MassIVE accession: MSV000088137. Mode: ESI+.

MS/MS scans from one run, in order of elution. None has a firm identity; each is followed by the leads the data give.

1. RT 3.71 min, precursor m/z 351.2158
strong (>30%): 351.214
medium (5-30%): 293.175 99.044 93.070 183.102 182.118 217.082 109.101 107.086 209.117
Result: Candidate ion formulas, none certain: C20H31O5+ (89% of fragment height). Under C20H31O5+: fragment formulas: 293.175 C17H25O4+, 209.117 C12H17O3+, 183.102 C10H15O3+, 109.101 C8H13+, 107.086 C8H11+, 99.044 C5H7O2+, 93.070 C7H9+. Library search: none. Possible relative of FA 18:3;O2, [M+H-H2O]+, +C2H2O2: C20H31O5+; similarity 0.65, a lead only.

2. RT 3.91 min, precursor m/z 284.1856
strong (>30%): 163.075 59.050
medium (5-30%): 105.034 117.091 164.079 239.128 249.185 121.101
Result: Tentative composition C15H26NO4+. Some main peaks are unassigned, so the spectrum may be mixed.

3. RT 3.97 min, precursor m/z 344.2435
strong (>30%): 163.075 [C10H11O2+ (C8H23NO3 lost)] 291.195 [C18H27O3+ (2 H2O + NH3 lost)] 81.070 [C6H9+] 95.086 [C7H11+] 121.101 [C9H13+] 93.070 [C7H9+] 125.096 [C8H13O+] 149.060 [C9H9O2+ (C9H25NO3 lost)] 99.044 [C5H7O2+] 137.097 [C9H13O+]
Result: Ion C18H34NO5+, likely [M+NH4]+ of C18H30O5; structure open.

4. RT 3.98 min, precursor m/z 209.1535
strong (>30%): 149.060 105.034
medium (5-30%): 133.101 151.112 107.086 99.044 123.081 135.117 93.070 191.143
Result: Tentative composition C13H21O2+. Some main peaks are unassigned, so the spectrum may be mixed.

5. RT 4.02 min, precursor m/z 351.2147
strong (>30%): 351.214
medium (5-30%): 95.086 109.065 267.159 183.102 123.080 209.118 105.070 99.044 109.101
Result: Fragments with one fitting formula: 123.080 C8H11O+, 109.101 C8H13+, 109.065 C7H9O+, 105.070 C8H9+, 99.044 C5H7O2+, 95.086 C7H11+. Candidate ion formulas, none certain: C18H32NaO5+ (100% of fragment height). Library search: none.

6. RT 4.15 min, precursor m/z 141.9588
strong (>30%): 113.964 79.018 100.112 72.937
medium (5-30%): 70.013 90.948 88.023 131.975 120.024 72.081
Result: Likely iron adduct ion: FeC3H4NO2+.

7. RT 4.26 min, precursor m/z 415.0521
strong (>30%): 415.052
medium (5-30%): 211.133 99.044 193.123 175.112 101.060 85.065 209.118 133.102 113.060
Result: Candidate ion formulas, none certain: C17H19O8S2+ (100% of fragment height). Under C17H19O8S2+: assigned ions: 175.112 C12H15O+, 133.102 C10H13+, 113.060 C6H9O2+, 101.060 C5H9O2+, 99.044 C5H7O2+, 85.065 C5H9O+. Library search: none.

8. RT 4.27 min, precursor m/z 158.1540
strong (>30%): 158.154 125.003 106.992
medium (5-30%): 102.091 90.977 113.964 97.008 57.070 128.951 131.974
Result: Composition C9H20NO+; not identified further.

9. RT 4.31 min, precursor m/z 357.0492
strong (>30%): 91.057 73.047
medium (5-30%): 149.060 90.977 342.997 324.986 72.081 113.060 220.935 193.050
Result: Fragments with one fitting formula: 113.060 C6H9O2+, 72.081 C4H10N+. No formula scored well. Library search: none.

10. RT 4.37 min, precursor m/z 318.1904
strong (>30%): 113.060 [C6H9O2+]
medium (5-30%): 113.096 [C7H13O+] 99.044 [C5H7O2+] 95.086 [C7H11+] 97.065 [C6H9O+] 175.097 [C8H15O4+ (C7H13NO2 lost)] 114.063 119.061 237.185 109.101 [C8H13+]
Result: Ion C15H28NO6+, likely [M+NH4]+ of C15H24O6; structure open. This scan alone may not settle the call.
Ranked candidates for C15H24O6 [M+NH4]+: 2-[2-(2-prop-2-enoyloxypropoxy)propoxy]propyl prop-2-enoate, C=CC(=O)OCC(C)OCC(C)OCC(C)OC(=O)C=C 0.12; C=C(C)C(=O)OCCOCCCOCCOC(=O)C(=C)C 0.09; 3-[3-(3-prop-2-enoyloxypropoxy)propoxy]propyl prop-2-enoate, C=CC(=O)OCCCOCCCOCCCOC(=O)C=C 0.04; C=CC(=O)OC(C)COCC(C)OCC(C)OC(=O)C=C 0.03; not listed 0.72

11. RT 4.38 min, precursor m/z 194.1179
strong (>30%): 194.118 [C11H16NO2+ (precursor)] 138.055 [C7H8NO2+ (C4H8 lost)]
medium (5-30%): 89.060 135.044 [C8H7O2+ (C3H9N lost)] 170.973 113.964 141.971 135.117 [C10H15+ (CHNO2 lost)] 149.962 95.086 [C7H11+ (C4H5NO2 lost)]
Result: Ion C11H16NO2+, likely [M+H]+ of C11H15NO2; structure open.
Ranked candidates for C11H15NO2 [M+H]+: 4-(Butylamino)benzoic acid, CCCCNc1ccc(C(=O)O)cc1 0.10; Butyl 4-aminobenzoate, CCCCOC(=O)c1ccc(N)cc1 0.03; not listed 0.87

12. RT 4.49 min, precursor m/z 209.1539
strong (>30%): 209.154 [C13H21O2+ (precursor)]
medium (5-30%): 149.060 105.034 [C7H5O+ (C6H16O lost)]
weak (<5%): 193.123 [C12H17O2+ (CH4 lost)] 57.070 [C4H9+ (C9H12O2 lost)] 153.091 [C9H13O2+ (C4H8 lost)] 133.102 [C10H13+ (C3H8O2 lost)] 135.081 [C9H11O+ (C4H10O lost)] 107.086 [C8H11+ (C5H10O2 lost)] 95.086 [C7H11+ (C6H10O2 lost)]
Result: Tentative composition C13H21O2+.

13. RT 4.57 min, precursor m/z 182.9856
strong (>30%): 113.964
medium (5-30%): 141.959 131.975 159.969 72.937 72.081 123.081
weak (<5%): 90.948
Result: Reads as inorganic or metal-containing ion.

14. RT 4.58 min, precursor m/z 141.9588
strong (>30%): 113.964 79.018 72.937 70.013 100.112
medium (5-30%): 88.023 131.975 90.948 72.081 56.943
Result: Likely iron adduct ion: FeC3H4NO2+.

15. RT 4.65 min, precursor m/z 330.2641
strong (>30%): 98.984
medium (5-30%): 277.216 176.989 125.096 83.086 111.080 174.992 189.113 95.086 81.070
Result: Ion C18H36NO4+, likely [M+NH4]+ of C18H32O4; structure open. Some main peaks are unassigned, so the spectrum may be mixed.

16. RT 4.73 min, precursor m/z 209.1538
strong (>30%): 209.154 [C13H21O2+ (precursor)] 149.060
medium (5-30%): 105.034 [C7H5O+ (C6H16O lost)] 153.091 [C9H13O2+ (C4H8 lost)] 57.070 [C4H9+ (C9H12O2 lost)] 125.096 [C8H13O+ (C5H8O lost)]
weak (<5%): 109.101 [C8H13+ (C5H8O2 lost)] 107.086 [C8H11+ (C5H10O2 lost)] 95.086 [C7H11+ (C6H10O2 lost)] 84.960
Result: Tentative composition C13H21O2+.

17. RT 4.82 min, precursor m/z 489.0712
strong (>30%): 489.071 [C25H19ClNaO7+ (precursor)]
medium (5-30%): 433.233
weak (<5%): 113.060 [C6H9O2+] 97.065 [C6H9O+] 95.086 [C7H11+] 123.081 [C8H11O+] 93.070 [C7H9+] 159.044 [C10H7O2+] 99.044 [C5H7O2+] 73.047
Result: Tentative composition C25H19ClNaO7+.
Ranked candidates for C25H19ClO7 [M+Na]+: COC(=O)CC(c1ccc(O)c(Cl)c1)c1c(O)cc(O)c2c(=O)cc(-c3ccccc3)oc12 0.10; not listed 0.90

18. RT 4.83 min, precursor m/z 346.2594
strong (>30%): 113.060 [C6H9O2+] 265.216 [C17H29O2+ (CH7NO3 lost)] 293.211 [C18H29O3+ (2 H2O + NH3 lost)]
medium (5-30%): 247.206 [C17H27O+ (CH9NO4 lost)] 81.070 [C6H9+] 93.070 [C7H9+] 267.159 127.112 [C8H15O+] 294.215 121.101 [C9H13+]
Result: Tentative composition C18H36NO5+.

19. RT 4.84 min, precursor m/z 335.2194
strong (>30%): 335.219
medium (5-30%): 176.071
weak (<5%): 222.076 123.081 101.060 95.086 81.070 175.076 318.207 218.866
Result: Tentative composition C18H32NaO4+. This scan alone may not settle the call.

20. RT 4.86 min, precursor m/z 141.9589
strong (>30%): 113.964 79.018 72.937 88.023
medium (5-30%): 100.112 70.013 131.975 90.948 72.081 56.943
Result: Likely iron adduct ion: FeC3H4NO2+.

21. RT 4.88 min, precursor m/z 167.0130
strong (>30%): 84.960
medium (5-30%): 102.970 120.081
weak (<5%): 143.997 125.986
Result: Likely calcium adduct ion: CaC5H7N2O2+.

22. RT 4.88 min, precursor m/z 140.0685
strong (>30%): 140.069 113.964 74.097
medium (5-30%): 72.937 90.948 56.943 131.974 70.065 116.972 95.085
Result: Fragments with one fitting formula: 70.065 C4H8N+. Often a marker: 70.065 (proline immonium); isomers are possible. No formula scored well. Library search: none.

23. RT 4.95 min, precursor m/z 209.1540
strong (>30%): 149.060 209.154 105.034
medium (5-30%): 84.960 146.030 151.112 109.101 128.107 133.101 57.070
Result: Tentative composition C13H21O2+.

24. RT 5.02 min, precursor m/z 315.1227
strong (>30%): 149.060 [C9H9O2+ from *CCOC(=O)c1ccccc1]
medium (5-30%): 105.034 [C7H5O+ benzoyl] 150.063
Result: Likely Diethylene glycol dibenzoate, O=C(OCCOCCOC(=O)c1ccccc1)c1ccccc1 (C18H18O5, [M+H]+).
Ranked candidates for C18H18O5 [M+H]+: Diethylene glycol dibenzoate, O=C(OCCOCCOC(=O)c1ccccc1)c1ccccc1 0.84; not listed 0.16

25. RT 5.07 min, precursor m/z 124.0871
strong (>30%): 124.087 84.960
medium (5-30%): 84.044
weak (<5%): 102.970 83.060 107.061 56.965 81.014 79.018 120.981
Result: Tentative composition C6H10N3+. The call may need more than this one scan.

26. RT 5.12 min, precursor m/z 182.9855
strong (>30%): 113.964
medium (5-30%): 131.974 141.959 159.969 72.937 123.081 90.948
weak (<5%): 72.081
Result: Reads as inorganic or metal-containing ion.

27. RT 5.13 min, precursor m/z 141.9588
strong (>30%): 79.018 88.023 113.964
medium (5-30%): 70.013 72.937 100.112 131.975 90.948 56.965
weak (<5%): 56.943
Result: Likely iron adduct ion: FeC3H4NO2+. This scan alone may not settle the call.

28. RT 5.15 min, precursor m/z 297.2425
strong (>30%): 81.070 [C6H9+] 95.085 [C7H11+] 69.070 [C5H9+] 57.070 [C4H9+] 283.030 67.055 [C5H7+] 83.086 [C6H11+] 135.117 [C10H15+ (C8H18O3 lost)] 109.101 [C8H13+ (C10H20O3 lost)] 279.231 [C18H31O2+ (H2O lost)]
Result: A weak lead: FA 18:1;O2, C18H34O4, [M+H-H2O]+.

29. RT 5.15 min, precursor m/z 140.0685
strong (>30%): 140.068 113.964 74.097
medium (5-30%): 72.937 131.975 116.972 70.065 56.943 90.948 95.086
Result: Tentative composition C5H11NNaO2+. The call may need more than this one scan. Some main peaks are unassigned, so the spectrum may be mixed.

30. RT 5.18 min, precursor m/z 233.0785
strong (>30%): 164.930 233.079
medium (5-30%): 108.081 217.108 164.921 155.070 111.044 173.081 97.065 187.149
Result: Reads as inorganic or metal-containing ion. This scan alone may not settle the call.

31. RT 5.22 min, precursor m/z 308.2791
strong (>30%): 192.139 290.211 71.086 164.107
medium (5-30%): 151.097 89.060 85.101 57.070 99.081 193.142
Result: Ion C16H38NO4+, likely [M+NH4]+ of C16H34O4; structure open.

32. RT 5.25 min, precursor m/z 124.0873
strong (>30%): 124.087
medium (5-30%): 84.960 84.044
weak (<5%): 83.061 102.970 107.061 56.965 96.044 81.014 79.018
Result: Tentative composition C6H10N3+. The call may need more than this one scan.

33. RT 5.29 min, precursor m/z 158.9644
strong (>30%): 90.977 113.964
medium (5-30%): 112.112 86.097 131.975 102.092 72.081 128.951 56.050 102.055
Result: Reads as inorganic or metal-containing ion. This scan alone may not settle the call.

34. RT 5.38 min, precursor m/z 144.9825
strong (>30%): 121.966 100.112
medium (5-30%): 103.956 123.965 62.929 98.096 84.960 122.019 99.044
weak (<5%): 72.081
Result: Reads as inorganic or metal-containing ion. This scan alone may not settle the call.
